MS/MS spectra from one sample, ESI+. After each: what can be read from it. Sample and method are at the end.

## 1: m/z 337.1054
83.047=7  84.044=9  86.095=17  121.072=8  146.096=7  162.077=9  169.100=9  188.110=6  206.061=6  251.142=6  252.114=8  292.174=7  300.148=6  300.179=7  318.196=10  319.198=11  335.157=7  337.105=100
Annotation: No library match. Formula: undetermined. By mass alone: 162.077 C7H8N5+, 146.096 C10H12N+. Retention time: 2.7 min.

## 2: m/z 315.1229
105.033=22[C7H5O+ benzoyl]  106.037=2  149.060=100[C9H9O2+]  150.064=13
Annotation: [M+H]+ of C18H18O5, probably Diethylene glycol dibenzoate, O=C(OCCOCCOC(=O)c1ccccc1)c1ccccc1. Estimated probability 0.84. Retention time: 2.2 min.
Structure candidates for C18H18O5 [M+H]+, most likely first: 84% Diethylene glycol dibenzoate, O=C(OCCOCCOC(=O)c1ccccc1)c1ccccc1; 16% other

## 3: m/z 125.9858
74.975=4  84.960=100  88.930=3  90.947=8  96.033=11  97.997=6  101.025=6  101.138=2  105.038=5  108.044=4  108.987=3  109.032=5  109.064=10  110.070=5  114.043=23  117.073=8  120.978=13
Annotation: Reads as inorganic or metal-containing ion. A better scan would help confirm this. Estimated probability 0.78. Retention time: 2.4 min.

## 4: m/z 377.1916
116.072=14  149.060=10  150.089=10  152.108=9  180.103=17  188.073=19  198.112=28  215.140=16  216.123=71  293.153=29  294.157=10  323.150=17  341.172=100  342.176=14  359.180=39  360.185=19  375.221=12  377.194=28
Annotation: Ion formula probably C16H29N2O8+. A better scan would help confirm this. Retention time: 2.5 min.

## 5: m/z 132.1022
79.018=8  85.082=8  86.096=100[C5H12N+ (loss of CH2O2)]  87.043=5  90.902=8  106.008=6  107.950=3  111.968=5  112.993=8  113.964=12  114.089=8  132.104=27
Annotation: Ion C6H14NO2+, likely [M+H]+ of C6H13NO2; structure open. A better scan would help confirm this. Estimated probability 0.92. Retention time: 2.4 min.
Structure candidates for C6H13NO2 [M+H]+, most likely first: 41% Leucine, CC(C)CC(N)C(=O)O; 9% Isoleucine, CCC(C)C(N)C(=O)O; 50% other

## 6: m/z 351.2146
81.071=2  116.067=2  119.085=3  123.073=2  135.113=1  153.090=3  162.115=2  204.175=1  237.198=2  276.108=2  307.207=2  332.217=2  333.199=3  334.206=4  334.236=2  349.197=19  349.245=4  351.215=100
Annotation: Ion formula probably C18H32NaO5+. A better scan would help confirm this. Retention time: 3.3 min.

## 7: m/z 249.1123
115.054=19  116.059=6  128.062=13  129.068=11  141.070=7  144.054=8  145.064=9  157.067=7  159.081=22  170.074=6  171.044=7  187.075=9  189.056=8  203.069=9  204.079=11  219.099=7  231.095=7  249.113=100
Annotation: The ion is C14H17O4+. A better scan would help confirm this. Retention time: 2.8 min.

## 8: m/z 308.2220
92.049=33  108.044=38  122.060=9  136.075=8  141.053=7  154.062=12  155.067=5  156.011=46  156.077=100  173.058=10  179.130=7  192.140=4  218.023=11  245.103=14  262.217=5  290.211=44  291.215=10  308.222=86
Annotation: Ion C18H30NO3+, likely [M+H]+ of C18H29NO3; structure open. Retention time: 3.2 min.

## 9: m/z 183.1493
81.072=5  85.065=10[C5H9O+ (loss of C5H10N2)]  106.036=6  107.050=6  113.965=7  121.103=5  127.074=4  130.926=5  131.975=5  136.071=4  140.056=6  141.957=5  153.060=4  156.138=100[C9H18NO+ (loss of HCN)]  157.142=13  159.966=5  167.105=4  183.149=24[C10H19N2O+ (precursor)]
Annotation: Ion C10H19N2O+, likely [M+H]+ of C10H18N2O; structure open. A better scan would help confirm this. Estimated probability 0.86. Retention time: 3.2 min.

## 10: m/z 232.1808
80.049=1  93.057=1  94.065=3[C6H8N+]  95.060=16[C5H7N2+]  95.082=1  96.063=1  105.033=1  138.127=5[C9H16N+ (loss of C5H6N2)]  139.130=1  150.127=6[C10H16N+ (loss of C4H6N2)]  151.131=1  155.107=3  162.104=2  163.104=1  188.144=1  232.181=100[C14H22N3+ (precursor)]
Annotation: Ion C14H22N3+, likely [M+H]+ of C14H21N3; structure open. Estimated probability 0.83. Retention time: 3.3 min.

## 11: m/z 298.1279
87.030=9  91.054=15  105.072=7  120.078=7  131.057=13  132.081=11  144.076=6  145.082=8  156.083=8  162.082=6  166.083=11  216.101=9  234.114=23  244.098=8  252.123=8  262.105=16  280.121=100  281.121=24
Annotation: The ion is C14H20NO6+. A better scan would help confirm this. Retention time: 2.2 min.

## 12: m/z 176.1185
81.045=1[C4H5N2+ (loss of C6H9N)]  81.068=1  82.065=6[C5H8N+ (loss of C5H6N2)]  83.060=1[C4H7N2+ (loss of C6H7N)]  94.064=5[C6H8N+ (loss of C4H6N2)]  95.060=20[C5H7N2+ (loss of C5H7N)]  96.064=2  96.086=1  97.064=9  98.066=2  99.080=5  102.088=1  105.070=1  123.082=1  132.082=1  141.091=17  159.102=1  176.118=100[C10H14N3+ (precursor)]
Annotation: Ion C10H14N3+, likely [M+H]+ of C10H13N3; structure open. A better scan would help confirm this. Estimated probability 0.90. Retention time: 2.7 min.

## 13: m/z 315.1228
84.080=3  92.047=6  100.076=3  105.033=36[C7H5O+]  118.064=6  132.080=9  146.060=10  149.059=100[C9H9O2+]  150.062=13  158.007=5  168.078=3  188.072=26  196.096=6  214.107=17  230.075=5  247.083=3  272.153=3  313.083=12
Annotation: [M+H]+ of C18H18O5; a weak lead is Diethylene glycol dibenzoate, O=C(OCCOCCOC(=O)c1ccccc1)c1ccccc1 or something close to it. Estimated probability 0.58. Retention time: 3.2 min.
Structure candidates for C18H18O5 [M+H]+, most likely first: 44% Diethylene glycol dibenzoate, O=C(OCCOCCOC(=O)c1ccccc1)c1ccccc1; 56% other

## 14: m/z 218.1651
80.046=1  84.083=1  94.065=4[C6H8N+]  95.060=28[C5H7N2+]  96.063=2  105.031=2  111.984=1  123.081=1  124.111=7[C8H14N+ (loss of C5H6N2)]  136.111=9[C9H14N+ (loss of C4H6N2)]  142.954=1  158.100=1  162.106=2  163.101=1  174.126=1  189.092=1  196.090=1  218.166=100[C13H20N3+ (precursor)]
Annotation: Ion formula probably C13H20N3+. Estimated probability 0.54. Retention time: 3.1 min.

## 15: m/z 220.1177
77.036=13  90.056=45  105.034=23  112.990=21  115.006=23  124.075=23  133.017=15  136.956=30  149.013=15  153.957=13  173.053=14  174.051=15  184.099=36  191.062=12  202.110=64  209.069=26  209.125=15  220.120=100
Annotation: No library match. Formula: undetermined. Retention time: 2.5 min.

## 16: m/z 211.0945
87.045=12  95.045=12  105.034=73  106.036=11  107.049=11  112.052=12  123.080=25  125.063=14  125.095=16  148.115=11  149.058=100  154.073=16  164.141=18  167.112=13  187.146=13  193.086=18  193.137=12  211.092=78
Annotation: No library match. Formula: undetermined. Mass differences fit C3H2O3 to 125.095. By mass alone: 123.080 C8H11O+, 107.049 C7H7O+. Retention time: 3.0 min.

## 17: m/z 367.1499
118.064=27[C8H8N+]  130.066=31[C9H8N+]  132.081=23[C9H10N+]  144.081=36[C10H10N+]  146.060=54[C9H8NO+]  156.081=42[C11H10N+]  170.060=16[C11H8NO+]  188.070=78[C11H10NO2+]  218.066=21[C8H12NO6+]  229.098=100[C13H13N2O2+]  258.116=25  276.124=48  331.129=31[C17H19N2O5+ (loss of 2 H2O)]  332.114=62  349.141=94  350.142=18  365.135=28  367.152=19[C17H23N2O7+ (precursor)]
Annotation: [M+H]+ of C17H22N2O7; probably 1-beta-D-Glucopyranosyl-L-tryptophan, NC(Cc1cn(C2OC(CO)C(O)C(O)C2O)c2ccccc12)C(=O)O or a near isomer. Estimated probability 0.83. Retention time: 2.6 min.
Structure candidates for C17H22N2O7 [M+H]+, most likely first: 30% Tryptophan 2-C-mannoside, NC(Cc1c(C2OC(CO)C(O)C(O)C2O)[nH]c2ccccc12)C(=O)O; 22% 1-beta-D-Glucopyranosyl-L-tryptophan, NC(Cc1cn(C2OC(CO)C(O)C(O)C2O)c2ccccc12)C(=O)O; 3% O=C(O)C1Cc2c([nH]c3ccccc23)C(C(O)C(O)C(O)C(O)CO)N1; 45% other

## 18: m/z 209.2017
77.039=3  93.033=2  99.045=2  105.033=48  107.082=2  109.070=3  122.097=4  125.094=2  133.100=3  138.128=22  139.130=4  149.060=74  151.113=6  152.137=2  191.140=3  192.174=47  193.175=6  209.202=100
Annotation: Ion formula probably C13H25N2+. The call may need more than this one scan. Retention time: 3.3 min.

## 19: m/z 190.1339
79.056=1  93.056=1  94.064=1  95.060=17[C5H7N2+ (loss of C6H9N)]  96.062=1  96.080=3[C6H10N+ (loss of C5H6N2)]  105.070=1[C8H9+ (loss of C3H7N3)]  108.080=5[C7H10N+ (loss of C4H6N2)]  125.091=1  146.061=1  146.094=3  150.043=1  160.078=1  161.099=1  162.102=1[C9H12N3+ (loss of C2H4)]  167.182=1  173.112=1  190.134=100[C11H16N3+ (precursor)]
Annotation: Ion formula probably C11H16N3+. The call may need more than this one scan. Estimated probability 0.84. Retention time: 2.8 min.
Structure candidates for C11H15N3 [M+H]+, most likely first: 30% 5-[2-(2,5-dimethylpyrrol-1-yl)ethyl]-1H-imidazole, Cc1ccc(C)n1CCc1cnc[nH]1; 70% other

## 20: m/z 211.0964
77.039=12[C6H5+ phenyl]  84.961=5  90.903=4  95.086=5[C7H11+]  102.058=6  102.971=4  105.034=75[C7H5O+ benzoyl]  106.063=4  145.086=4[C7H13O3+ (loss of C4H2O)]  146.999=4  147.981=4  149.059=100[C9H9O2+ (loss of C2H6O2)]  175.022=4  180.982=5  192.074=5  192.998=5  193.137=6  194.160=4
Annotation: [M+H]+ of C11H14O4, probably 2-(2-Hydroxyethoxy)ethyl benzoate, O=C(OCCOCCO)c1ccccc1. A better scan would help confirm this. Estimated probability 0.71. Retention time: 2.3 min.
Structure candidates for C11H14O4 [M+H]+, most likely first: 71% 2-(2-Hydroxyethoxy)ethyl benzoate, O=C(OCCOCCO)c1ccccc1; 29% other

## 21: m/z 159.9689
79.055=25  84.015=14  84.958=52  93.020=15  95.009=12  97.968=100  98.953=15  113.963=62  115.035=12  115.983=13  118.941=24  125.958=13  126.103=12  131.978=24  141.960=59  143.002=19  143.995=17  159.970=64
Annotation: Reads as inorganic or metal-containing ion. A better scan would help confirm this. Estimated probability 0.78. Retention time: 2.3 min.

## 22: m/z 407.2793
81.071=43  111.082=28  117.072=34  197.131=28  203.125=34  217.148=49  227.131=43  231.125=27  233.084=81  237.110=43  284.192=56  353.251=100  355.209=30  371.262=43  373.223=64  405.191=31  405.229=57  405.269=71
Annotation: Ion formula probably C24H39O5+. Some main peaks are unassigned, so the spectrum may be mixed. Retention time: 3.4 min.

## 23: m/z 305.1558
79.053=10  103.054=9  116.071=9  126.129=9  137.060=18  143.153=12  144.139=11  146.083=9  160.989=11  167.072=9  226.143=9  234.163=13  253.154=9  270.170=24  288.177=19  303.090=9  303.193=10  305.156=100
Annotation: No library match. Formula: undetermined. By mass alone: 137.060 C8H9O2+, 103.054 C8H7+. Retention time: 2.7 min.

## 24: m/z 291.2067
122.095=4  132.081=13[C9H10N+]  134.096=6[C9H12N+]  137.046=5  152.107=9[C9H14NO+]  160.074=15  160.100=5  170.117=100[C9H16NO2+]  171.122=10  178.086=64[C10H12NO2+]  179.090=7  210.150=7  271.181=3  274.141=5  274.184=6  289.163=11  289.191=8  291.208=7[C17H27N2O2+ (precursor)]
Annotation: Ion formula probably C17H27N2O2+. Estimated probability 0.81. Retention time: 3.0 min.

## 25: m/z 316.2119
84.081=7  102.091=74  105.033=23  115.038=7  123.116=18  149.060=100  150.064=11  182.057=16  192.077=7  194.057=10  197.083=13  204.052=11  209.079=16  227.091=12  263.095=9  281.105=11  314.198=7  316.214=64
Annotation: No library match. Formula: undetermined. By mass alone: 123.116 C9H15+, 105.033 C7H5O+, 102.091 C5H12NO+, 84.081 C5H10N+. Retention time: 2.7 min.

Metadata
Organism or sample type: Homo sapiens
Acquired on: maXis
Run details: clinical group: vaginal birth; extract: 90% EtOH; treatment: antibiotic use within <6 months; material: stool
Data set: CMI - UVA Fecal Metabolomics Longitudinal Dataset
